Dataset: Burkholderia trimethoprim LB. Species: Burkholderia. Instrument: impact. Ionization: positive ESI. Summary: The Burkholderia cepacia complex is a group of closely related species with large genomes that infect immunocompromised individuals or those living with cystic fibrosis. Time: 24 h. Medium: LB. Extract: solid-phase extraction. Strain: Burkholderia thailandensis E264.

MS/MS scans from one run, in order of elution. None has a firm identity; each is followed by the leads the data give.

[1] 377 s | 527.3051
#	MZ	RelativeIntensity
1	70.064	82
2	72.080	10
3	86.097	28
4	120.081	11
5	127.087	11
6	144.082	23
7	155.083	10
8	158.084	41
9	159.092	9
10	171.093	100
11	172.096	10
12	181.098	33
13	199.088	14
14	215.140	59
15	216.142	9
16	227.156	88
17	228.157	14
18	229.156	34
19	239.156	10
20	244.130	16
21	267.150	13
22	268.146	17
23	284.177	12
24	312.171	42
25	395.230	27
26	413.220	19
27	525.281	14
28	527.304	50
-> Small ions: 159.092 C10H11N2+, 144.082 C10H10N+, 127.087 C6H11N2O+, 86.097 C5H12N+.

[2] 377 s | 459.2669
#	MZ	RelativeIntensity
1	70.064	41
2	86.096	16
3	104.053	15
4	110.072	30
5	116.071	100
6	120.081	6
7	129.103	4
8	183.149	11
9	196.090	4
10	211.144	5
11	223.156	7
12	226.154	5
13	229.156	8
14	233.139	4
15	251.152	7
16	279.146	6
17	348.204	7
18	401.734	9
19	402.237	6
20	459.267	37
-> Small ions: 116.071 C5H10NO2+, 110.072 C5H8N3+, 86.096 C5H12N+.

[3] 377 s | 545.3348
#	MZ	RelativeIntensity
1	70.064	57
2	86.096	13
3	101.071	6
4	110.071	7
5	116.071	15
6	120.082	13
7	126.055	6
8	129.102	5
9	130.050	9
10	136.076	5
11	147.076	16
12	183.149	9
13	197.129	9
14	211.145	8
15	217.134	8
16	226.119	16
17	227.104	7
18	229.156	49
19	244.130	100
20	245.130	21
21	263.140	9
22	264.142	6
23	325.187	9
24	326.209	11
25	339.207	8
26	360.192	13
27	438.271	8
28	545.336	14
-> Small ions: 147.076 C5H11N2O3+, 130.050 C5H8NO3+, 126.055 C6H8NO2+, 116.071 C5H10NO2+, 110.071 C5H8N3+, 101.071 C4H9N2O+, 86.096 C5H12N+.

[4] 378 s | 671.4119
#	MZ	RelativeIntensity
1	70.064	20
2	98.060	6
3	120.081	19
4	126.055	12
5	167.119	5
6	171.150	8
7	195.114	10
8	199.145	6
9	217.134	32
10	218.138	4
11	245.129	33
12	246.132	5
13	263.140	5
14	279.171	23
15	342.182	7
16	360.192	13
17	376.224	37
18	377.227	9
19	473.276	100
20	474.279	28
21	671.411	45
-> Tentatively CC(C)CC(NC(=O)C(Cc1ccccc1)NC(=O)C1CCCN1C(=O)C1CCCN1C(=O)C(NC(=O)C(N)C(C)C)C(C)C)C(=O)O or a related isomer (C35H54N6O7, [M+H]+).
Annotated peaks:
  671.411 = C35H55N6O7+ (precursor)
  473.276 = C25H37N4O5+ (loss of C10H18N2O2)
  376.224 = C20H30N3O4+
  360.192 = C19H26N3O4+
  342.182 = C19H24N3O3+
  279.171 = C15H23N2O3+
  263.140 = C14H19N2O3+
  245.129 = C14H17N2O2+
  217.134 = C13H17N2O+
  199.145 = C10H19N2O2+
  195.114 = C10H15N2O2+
  171.150 = C9H19N2O+
  167.119 = C9H15N2O+
  126.055 = C6H8NO2+
  98.060 = C5H8NO+
Structure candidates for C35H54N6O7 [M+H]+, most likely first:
  CC(C)CC(NC(=O)C(Cc1ccccc1)NC(=O)C1CCCN1C(=O)C1CCCN1C(=O)C(NC(=O)C(N)C(C)C)C(C)C)C(=O)O (0.58)
  CCC(C)C(NC(=O)C(Cc1ccccc1)NC(=O)C1CCCN1C(=O)C1CCCN1C(=O)C(NC(=O)C(N)C(C)C)C(C)C)C(=O)O (in silico) (0.05)
  not listed (0.37)

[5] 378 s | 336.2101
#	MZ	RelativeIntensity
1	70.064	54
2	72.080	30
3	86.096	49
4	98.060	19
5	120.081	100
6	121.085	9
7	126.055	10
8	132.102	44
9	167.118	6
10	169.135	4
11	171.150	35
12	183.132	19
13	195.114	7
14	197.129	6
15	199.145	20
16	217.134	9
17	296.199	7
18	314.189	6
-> Small ions: 171.150 C9H19N2O+, 132.102 C6H14NO2+, 126.055 C6H8NO2+, 86.096 C5H12N+.

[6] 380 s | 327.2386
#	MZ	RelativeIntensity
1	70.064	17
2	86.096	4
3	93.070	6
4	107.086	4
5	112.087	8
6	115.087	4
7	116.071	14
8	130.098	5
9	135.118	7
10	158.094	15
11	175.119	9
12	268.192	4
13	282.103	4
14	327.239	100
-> Likely formula C16H30N4O3 ([M+H]+, ion C16H31N4O3+).
Annotated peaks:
  327.239 = C16H31N4O3+ (precursor)
  268.192 = C15H26NO3+ (loss of CH5N3)
  175.119 = C6H15N4O2+ (loss of C10H16O)
  158.094 = C6H12N3O2+ (loss of C10H19NO)
  135.118 = C10H15+ (loss of C6H16N4O3)
  130.098 = C5H12N3O+ (loss of C11H19NO2)
  116.071 = C5H10NO2+
  115.087 = C5H11N2O+
  112.087 = C5H10N3+
  107.086 = C8H11+
  93.070 = C7H9+
  86.096 = C5H12N+

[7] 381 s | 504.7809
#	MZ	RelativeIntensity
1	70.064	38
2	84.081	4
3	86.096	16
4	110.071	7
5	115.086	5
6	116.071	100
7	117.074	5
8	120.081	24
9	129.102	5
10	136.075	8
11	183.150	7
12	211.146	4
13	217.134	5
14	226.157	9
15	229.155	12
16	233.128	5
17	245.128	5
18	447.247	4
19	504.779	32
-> Small ions: 116.071 C5H10NO2+, 110.071 C5H8N3+, 86.096 C5H12N+.

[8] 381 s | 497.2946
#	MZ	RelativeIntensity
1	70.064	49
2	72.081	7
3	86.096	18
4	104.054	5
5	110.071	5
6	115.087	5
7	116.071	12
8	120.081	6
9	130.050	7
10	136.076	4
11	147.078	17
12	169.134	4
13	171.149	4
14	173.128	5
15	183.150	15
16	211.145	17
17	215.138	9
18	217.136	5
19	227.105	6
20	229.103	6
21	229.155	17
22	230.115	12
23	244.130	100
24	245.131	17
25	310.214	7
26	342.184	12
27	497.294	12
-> Small ions: 130.050 C5H8NO3+, 116.071 C5H10NO2+, 110.071 C5H8N3+, 86.096 C5H12N+, 72.081 C4H10N+.

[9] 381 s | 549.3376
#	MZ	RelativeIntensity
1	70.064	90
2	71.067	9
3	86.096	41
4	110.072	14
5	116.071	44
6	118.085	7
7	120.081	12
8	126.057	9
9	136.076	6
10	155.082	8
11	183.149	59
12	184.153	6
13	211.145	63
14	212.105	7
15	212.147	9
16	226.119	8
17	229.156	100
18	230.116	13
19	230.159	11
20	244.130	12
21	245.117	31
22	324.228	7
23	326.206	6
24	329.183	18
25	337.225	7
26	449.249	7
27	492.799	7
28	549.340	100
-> Small ions: 155.082 C7H11N2O2+, 136.076 C8H10NO+, 116.071 C5H10NO2+, 86.096 C5H12N+.

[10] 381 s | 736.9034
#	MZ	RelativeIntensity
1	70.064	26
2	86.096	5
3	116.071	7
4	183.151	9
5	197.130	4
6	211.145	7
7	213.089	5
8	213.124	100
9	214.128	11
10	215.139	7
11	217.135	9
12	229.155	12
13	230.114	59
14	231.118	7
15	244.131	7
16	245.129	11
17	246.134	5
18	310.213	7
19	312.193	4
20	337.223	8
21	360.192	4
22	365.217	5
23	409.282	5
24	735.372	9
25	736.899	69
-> Small ions: 116.071 C5H10NO2+, 86.096 C5H12N+.

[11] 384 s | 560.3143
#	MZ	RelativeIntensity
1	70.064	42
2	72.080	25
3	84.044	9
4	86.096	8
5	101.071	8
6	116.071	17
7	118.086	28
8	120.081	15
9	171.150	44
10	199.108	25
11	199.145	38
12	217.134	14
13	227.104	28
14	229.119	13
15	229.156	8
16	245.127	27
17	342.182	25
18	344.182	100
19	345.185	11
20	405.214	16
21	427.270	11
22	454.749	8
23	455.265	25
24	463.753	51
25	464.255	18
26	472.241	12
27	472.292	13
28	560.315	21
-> Small ions: 171.150 C9H19N2O+, 118.086 C5H12NO2+, 116.071 C5H10NO2+, 101.071 C4H9N2O+, 86.096 C5H12N+, 84.044 C4H6NO+.

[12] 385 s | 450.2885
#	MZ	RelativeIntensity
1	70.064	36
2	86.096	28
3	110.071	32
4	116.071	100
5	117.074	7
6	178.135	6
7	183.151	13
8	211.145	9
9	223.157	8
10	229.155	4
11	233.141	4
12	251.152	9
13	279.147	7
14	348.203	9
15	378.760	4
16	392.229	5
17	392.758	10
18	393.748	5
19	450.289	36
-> Small ions: 116.071 C5H10NO2+, 110.071 C5H8N3+, 86.096 C5H12N+.

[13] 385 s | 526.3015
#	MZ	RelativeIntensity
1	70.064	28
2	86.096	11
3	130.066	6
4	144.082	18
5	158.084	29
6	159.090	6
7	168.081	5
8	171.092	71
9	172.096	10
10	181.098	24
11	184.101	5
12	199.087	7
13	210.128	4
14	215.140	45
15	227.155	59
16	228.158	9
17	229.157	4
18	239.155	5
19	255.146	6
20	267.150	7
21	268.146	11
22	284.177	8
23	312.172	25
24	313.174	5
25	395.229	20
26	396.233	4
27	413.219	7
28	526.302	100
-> Tentative composition C28H40N5O5+.
Annotated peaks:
  526.302 = C28H40N5O5+ (precursor)
  413.219 = C22H29N4O4+ (loss of C6H11NO)
  395.229 = C19H31N4O5+ (loss of C9H9N)
  312.172 = C18H22N3O2+
  284.177 = C17H22N3O+
  268.146 = C16H18N3O+
  267.150 = C17H19N2O+
  255.146 = C11H19N4O3+
  239.155 = C16H19N2+
  227.155 = C15H19N2+
  215.140 = C10H19N2O3+
  210.128 = C15H16N+
  199.087 = C12H11N2O+
  181.098 = C9H13N2O2+
  171.092 = C11H11N2+
  168.081 = C12H10N+
  158.084 = C10H10N2+•
  144.082 = C10H10N+
  130.066 = C9H8N+
  86.096 = C5H12N+
  70.064 = C4H8N+
Structure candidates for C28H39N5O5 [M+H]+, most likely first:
  CC(C)CC1NC(C(=O)NCC(=O)N2CCCC2C(=O)NC(C(=O)O)C(C)C)Cc2c[nH]c3cccc1c23 (in silico) (0.11)
  not listed (0.89)

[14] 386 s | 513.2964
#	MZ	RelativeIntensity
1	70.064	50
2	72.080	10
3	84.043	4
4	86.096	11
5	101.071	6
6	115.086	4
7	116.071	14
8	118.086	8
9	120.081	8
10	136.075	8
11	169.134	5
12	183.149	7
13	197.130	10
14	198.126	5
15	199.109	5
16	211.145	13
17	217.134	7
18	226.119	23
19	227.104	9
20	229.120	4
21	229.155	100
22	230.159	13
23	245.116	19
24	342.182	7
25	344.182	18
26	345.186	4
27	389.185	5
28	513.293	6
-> Small ions: 169.134 C9H17N2O+, 118.086 C5H12NO2+, 116.071 C5H10NO2+, 101.071 C4H9N2O+, 86.096 C5H12N+.

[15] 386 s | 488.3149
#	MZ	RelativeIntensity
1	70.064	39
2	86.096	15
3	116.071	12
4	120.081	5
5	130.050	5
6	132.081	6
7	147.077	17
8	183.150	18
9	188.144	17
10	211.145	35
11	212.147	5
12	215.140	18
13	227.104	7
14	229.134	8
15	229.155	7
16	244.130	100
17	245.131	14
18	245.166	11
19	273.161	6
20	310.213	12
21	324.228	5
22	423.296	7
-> Small ions: 132.081 C9H10N+, 116.071 C5H10NO2+, 86.096 C5H12N+.

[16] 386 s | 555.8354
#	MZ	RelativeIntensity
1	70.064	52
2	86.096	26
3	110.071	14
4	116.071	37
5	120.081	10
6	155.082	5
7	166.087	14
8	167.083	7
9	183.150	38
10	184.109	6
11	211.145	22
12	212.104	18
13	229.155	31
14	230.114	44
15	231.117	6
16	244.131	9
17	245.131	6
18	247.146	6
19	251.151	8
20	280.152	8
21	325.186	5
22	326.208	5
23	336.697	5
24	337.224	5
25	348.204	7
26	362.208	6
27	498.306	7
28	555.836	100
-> Small ions: 155.082 C7H11N2O2+, 116.071 C5H10NO2+, 110.071 C5H8N3+, 86.096 C5H12N+.

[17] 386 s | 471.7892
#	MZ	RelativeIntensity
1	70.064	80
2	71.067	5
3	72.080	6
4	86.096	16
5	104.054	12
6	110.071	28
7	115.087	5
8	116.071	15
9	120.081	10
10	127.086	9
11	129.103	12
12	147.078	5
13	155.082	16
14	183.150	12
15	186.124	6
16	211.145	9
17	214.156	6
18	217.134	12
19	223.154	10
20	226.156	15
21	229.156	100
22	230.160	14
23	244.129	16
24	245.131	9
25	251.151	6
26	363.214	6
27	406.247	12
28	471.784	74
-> Small ions: 129.103 C6H13N2O+, 116.071 C5H10NO2+, 115.087 C5H11N2O+, 110.071 C5H8N3+.

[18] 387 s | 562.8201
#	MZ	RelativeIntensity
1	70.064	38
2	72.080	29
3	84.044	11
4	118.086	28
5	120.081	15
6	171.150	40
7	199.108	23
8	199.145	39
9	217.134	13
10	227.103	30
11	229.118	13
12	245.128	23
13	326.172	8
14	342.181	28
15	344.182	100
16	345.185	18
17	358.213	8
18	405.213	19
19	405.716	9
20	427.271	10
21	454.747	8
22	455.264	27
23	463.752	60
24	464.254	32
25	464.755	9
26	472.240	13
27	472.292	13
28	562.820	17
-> Small ions: 171.150 C9H19N2O+, 118.086 C5H12NO2+, 84.044 C4H6NO+.

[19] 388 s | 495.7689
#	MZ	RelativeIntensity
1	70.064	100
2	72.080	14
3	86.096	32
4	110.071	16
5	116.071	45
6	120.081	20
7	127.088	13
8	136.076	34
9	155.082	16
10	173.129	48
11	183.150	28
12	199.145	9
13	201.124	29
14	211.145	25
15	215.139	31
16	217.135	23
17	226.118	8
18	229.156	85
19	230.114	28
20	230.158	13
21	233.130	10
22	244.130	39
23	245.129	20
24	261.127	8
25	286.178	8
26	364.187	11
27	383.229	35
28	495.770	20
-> Small ions: 116.071 C5H10NO2+, 110.071 C5H8N3+, 86.096 C5H12N+, 72.080 C4H10N+.
